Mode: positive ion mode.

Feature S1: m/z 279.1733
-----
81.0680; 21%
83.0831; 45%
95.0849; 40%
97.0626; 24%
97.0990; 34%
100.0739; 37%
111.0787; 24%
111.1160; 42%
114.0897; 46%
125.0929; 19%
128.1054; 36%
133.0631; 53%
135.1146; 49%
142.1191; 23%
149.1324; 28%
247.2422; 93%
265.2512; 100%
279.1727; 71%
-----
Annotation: Small ions: 111.1160 C8H15+, 95.0849 C7H11+. Formula: undetermined. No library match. RT = 10.0 min

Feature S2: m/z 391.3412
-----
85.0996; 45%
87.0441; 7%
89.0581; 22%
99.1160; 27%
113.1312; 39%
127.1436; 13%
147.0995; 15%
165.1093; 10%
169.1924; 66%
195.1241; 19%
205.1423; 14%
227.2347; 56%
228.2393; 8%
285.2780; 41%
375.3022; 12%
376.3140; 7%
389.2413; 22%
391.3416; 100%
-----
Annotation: Small ions: 113.1312 C8H17+, 99.1160 C7H15+, 87.0441 C4H7O2+. Formula: undetermined. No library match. RT = 10.0 min

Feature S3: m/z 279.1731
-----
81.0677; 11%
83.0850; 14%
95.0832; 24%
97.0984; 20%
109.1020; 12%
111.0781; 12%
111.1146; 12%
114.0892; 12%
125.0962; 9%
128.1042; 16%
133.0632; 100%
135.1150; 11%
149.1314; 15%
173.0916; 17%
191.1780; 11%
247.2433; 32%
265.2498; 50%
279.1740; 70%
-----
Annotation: Small ions: 83.0850 C6H11+. Formula: undetermined. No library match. RT = 10.0 min

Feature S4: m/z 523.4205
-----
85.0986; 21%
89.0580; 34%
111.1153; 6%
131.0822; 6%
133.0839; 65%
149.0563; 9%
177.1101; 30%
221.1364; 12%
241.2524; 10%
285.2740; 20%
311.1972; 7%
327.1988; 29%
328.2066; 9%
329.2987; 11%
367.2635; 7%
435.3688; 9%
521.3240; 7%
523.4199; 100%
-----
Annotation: Composition C28H59O8+; not identified further. A better scan would help confirm this. RT = 10.0 min

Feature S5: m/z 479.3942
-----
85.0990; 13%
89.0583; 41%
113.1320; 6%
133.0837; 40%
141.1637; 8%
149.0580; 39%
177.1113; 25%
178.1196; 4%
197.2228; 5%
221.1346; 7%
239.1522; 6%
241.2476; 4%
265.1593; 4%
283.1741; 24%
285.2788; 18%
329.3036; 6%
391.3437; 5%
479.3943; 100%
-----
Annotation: Small ions: 113.1320 C8H17+. Formula: undetermined. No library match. RT = 10.0 min

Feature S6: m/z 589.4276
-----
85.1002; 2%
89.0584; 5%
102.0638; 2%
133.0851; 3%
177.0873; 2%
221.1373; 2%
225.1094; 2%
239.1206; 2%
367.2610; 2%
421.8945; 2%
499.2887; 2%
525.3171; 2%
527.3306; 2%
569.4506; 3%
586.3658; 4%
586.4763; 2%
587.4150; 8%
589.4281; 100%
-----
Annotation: Small ions: 133.0851 C6H13O3+, 89.0584 C4H9O2+, 85.1002 C6H13+. Formula: undetermined. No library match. RT = 10.0 min

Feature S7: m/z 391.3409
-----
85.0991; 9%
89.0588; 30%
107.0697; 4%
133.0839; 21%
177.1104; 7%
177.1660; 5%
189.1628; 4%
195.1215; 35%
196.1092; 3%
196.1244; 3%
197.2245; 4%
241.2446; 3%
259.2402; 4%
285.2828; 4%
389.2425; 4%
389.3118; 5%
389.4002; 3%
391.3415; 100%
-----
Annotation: Small ions: 107.0697 C4H11O3+, 89.0588 C4H9O2+. Formula: undetermined. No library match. RT = 10.1 min

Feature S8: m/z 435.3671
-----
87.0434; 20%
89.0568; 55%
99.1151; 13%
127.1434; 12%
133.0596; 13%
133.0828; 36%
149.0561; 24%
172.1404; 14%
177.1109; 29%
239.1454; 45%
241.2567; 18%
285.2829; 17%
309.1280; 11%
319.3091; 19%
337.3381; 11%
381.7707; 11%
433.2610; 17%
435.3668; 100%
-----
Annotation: Ion C24H51O6+, likely [M+H]+ of C24H50O6; structure open. Some main peaks are unassigned, so the spectrum may be mixed. RT = 10.1 min

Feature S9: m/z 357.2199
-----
105.0691; 6% <C8H9+>
131.0829; 5%
165.0682; 7% <C13H9+>
166.0746; 6%
167.0838; 3%
178.0753; 4%
179.0842; 4% <C14H11+>
180.0898; 7%
181.1000; 20% <C14H13+>
209.1312; 100% <C16H17+>
210.1369; 17%
355.2784; 4%
357.2177; 6% <precursor>
-----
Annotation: Ion C26H29O+, likely [M+H]+ of C26H28O; structure open. RT = 10.1 min

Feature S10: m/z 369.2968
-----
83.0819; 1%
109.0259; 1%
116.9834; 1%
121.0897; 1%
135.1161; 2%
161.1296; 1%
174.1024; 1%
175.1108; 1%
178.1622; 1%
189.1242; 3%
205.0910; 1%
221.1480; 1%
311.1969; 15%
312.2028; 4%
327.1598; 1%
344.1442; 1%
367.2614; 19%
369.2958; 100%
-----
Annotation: Ion formula probably C20H42NaO4+. Another ion of the same compound would help confirm this. RT = 10.1 min

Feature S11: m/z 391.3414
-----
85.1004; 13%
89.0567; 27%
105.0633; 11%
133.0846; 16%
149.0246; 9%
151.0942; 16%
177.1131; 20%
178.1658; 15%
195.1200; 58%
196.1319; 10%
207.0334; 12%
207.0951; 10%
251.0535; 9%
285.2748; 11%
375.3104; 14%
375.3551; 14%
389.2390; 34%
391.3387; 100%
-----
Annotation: Composition C22H47O5+; not identified further. A better scan would help confirm this. Some main peaks are unassigned, so the spectrum may be mixed. RT = 10.1 min

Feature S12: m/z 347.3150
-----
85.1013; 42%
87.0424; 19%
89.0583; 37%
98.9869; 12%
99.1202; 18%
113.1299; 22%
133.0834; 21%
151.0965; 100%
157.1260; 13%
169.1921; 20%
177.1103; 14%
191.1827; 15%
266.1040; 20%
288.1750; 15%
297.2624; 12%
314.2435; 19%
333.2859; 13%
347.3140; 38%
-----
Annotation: Ion C20H43O4+, likely [M+H]+ of C20H42O4; structure open. RT = 10.1 min

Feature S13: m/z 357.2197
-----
105.0676; 9%
119.0829; 2%
131.0844; 13% <C10H11+>
165.0656; 5%
166.0724; 5%
167.0845; 2%
179.0844; 4% <C14H11+>
180.0915; 6%
181.0996; 13% <C14H13+>
182.1022; 2%
209.1309; 100% <C16H17+>
210.1341; 15%
339.2155; 2%
355.2883; 3%
355.3291; 3%
357.2169; 11% <precursor>
-----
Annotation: Ion C26H29O+, likely [M+H]+ of C26H28O; structure open. RT = 10.1 min

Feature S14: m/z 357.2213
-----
91.0539; 3%
115.0518; 3%
131.0853; 7% <C10H11+>
133.0595; 3%
145.0983; 3%
167.0841; 4%
178.0826; 3%
179.0834; 2%
180.0916; 7%
181.1003; 16% <C14H13+>
207.1110; 2%
209.1317; 100% <C16H17+>
210.1345; 15%
266.1675; 3%
355.2206; 2%
355.2826; 9%
355.3291; 3%
357.2173; 11% <precursor>
-----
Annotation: Ion formula probably C26H29O+. RT = 10.1 min

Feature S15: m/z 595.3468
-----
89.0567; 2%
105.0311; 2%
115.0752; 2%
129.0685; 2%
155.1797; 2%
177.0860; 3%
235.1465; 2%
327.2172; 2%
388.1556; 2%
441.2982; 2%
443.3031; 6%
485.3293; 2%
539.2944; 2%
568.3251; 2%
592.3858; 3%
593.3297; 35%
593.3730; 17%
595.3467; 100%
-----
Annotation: Small ions: 129.0685 C10H9+, 115.0752 C6H11O2+. Formula: undetermined. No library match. RT = 10.1 min

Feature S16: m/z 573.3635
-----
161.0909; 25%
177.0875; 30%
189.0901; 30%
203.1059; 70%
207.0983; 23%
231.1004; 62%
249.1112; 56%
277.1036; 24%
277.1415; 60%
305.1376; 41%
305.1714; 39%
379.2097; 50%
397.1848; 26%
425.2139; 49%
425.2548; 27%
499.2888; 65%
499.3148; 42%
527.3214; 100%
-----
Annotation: Small ions: 161.0909 C6H13N2O3+. Candidate ion formulas, none certain: C31H49N4O6+ (score 0.11, explains 87%). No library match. RT = 10.1 min

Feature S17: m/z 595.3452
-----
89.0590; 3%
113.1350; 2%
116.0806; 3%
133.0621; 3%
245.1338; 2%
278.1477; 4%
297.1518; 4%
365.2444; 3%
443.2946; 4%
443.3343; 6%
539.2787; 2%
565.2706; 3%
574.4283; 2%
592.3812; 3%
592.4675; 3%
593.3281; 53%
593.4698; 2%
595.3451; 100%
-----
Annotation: Small ions: 116.0806 C4H10N3O+, 89.0590 C4H9O2+. Formula: undetermined. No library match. RT = 10.1 min

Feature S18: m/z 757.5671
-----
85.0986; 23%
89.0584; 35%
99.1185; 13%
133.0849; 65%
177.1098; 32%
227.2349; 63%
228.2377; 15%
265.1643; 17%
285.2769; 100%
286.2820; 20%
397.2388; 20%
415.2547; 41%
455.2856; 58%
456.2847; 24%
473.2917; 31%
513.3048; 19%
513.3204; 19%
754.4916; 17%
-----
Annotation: Small ions: 133.0849 C6H13O3+, 89.0584 C4H9O2+. Candidate ion formulas, none certain: C40H77N4O9+ (score 0.11, explains 69%). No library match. RT = 10.2 min

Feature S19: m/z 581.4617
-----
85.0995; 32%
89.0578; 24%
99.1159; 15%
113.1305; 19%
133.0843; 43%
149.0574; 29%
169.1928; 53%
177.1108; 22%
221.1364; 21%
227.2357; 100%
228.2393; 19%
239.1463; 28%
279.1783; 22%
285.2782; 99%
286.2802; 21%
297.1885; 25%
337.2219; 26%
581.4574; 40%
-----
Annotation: [M+H]+ of C31H64O9; a weak lead is CCCCCCCCCCCCOCC(C)OCC(C)OCC(C)OCCOCCOCCOCCOCCO or something close to it. RT = 10.3 min

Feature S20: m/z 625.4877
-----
85.0993; 33%
89.0581; 29% <C4H9O2+>
99.1149; 13%
101.0940; 14%
133.0836; 19%
149.0571; 23%
169.1951; 30%
177.1107; 25% <C8H17O4+>
227.2359; 68% <C15H31O+>
265.1668; 12%
283.1746; 36%
285.2777; 100% <C18H37O2+>
286.2782; 15%
323.2103; 12%
341.2159; 23% <C15H33O8+>
381.2473; 22% <C18H37O8+>
622.0228; 12%
625.4815; 22% <precursor>
-----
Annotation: [M+H]+ of C33H68O10; a weak lead is CCCCCCCCCCCCOCC(C)OCC(C)OCC(C)OCCOCCOCCOCCOCCOCCO or something close to it. Class: Organooxygen compounds. RT = 10.3 min.
Chance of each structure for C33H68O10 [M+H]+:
- CCCCCCCCCCCCOCC(C)OCC(C)OCC(C)OCCOCCOCCOCCOCCOCCO 37%
- not listed 63%

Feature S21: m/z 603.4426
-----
85.0989; 1%
89.0538; 1%
105.0312; 1%
133.0884; 2%
149.0583; 16% <C9H9O2+>
150.0361; 1%
150.0612; 2%
163.0707; 1%
207.1137; 1%
263.1763; 2%
478.3589; 1%
573.3821; 1%
585.4081; 1%
600.4809; 2%
601.4284; 1%
601.4861; 1%
601.8377; 1%
603.4429; 100% <precursor>
-----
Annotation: [M+Na]+ of C31H64O9; a weak lead is CCCCCCCCCCCCOCC(C)OCC(C)OCC(C)OCCOCCOCCOCCOCCO or something close to it. Another ion of the same compound would help confirm this. RT = 10.3 min

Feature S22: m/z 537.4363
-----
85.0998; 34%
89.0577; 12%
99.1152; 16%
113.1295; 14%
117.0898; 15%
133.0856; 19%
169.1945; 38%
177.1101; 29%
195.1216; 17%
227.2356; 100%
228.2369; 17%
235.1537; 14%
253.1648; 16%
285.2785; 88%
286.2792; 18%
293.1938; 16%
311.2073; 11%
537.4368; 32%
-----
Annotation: Small ions: 169.1945 C12H25+, 133.0856 C6H13O3+. Formula: undetermined. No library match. RT = 10.3 min

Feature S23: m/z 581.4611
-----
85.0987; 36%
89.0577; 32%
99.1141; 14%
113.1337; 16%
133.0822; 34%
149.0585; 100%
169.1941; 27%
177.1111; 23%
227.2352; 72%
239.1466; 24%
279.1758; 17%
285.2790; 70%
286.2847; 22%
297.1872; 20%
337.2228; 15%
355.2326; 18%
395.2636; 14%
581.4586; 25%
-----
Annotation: Small ions: 169.1941 C12H25+. Formula: undetermined. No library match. RT = 10.3 min

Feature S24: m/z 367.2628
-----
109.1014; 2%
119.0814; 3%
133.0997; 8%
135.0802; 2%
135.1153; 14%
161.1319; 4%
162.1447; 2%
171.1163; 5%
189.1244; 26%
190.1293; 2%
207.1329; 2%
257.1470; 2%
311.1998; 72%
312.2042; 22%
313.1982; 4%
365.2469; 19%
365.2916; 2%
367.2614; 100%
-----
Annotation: Ion formula probably C25H35O2+. A better scan would help confirm this. RT = 10.3 min

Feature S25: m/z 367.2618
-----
119.0815; 5%
121.0971; 4%
123.1194; 4%
133.1017; 7%
135.1145; 17%
136.1175; 3%
147.0834; 3%
161.1309; 9% <C12H17+>
171.1125; 4%
173.0947; 5% <C12H13O+>
178.0774; 4%
189.1258; 18% <C13H17O+>
310.3172; 4%
311.1995; 80% <C21H27O2+ loss of C4H8>
312.2037; 20%
365.2508; 31%
365.2837; 6%
367.2625; 100% <precursor>
-----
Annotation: Ion formula probably C25H35O2+. A better scan would help confirm this. RT = 10.3 min

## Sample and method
Source given for the study: Sediment community
MS platform: maXis
Run details: extract: ethyl acetate; material: sediment extract; method: maXis
Study: Standards and Controls Relating to Belizean Sediment Metabolome Analysis
Keywords: Sediment metabolome
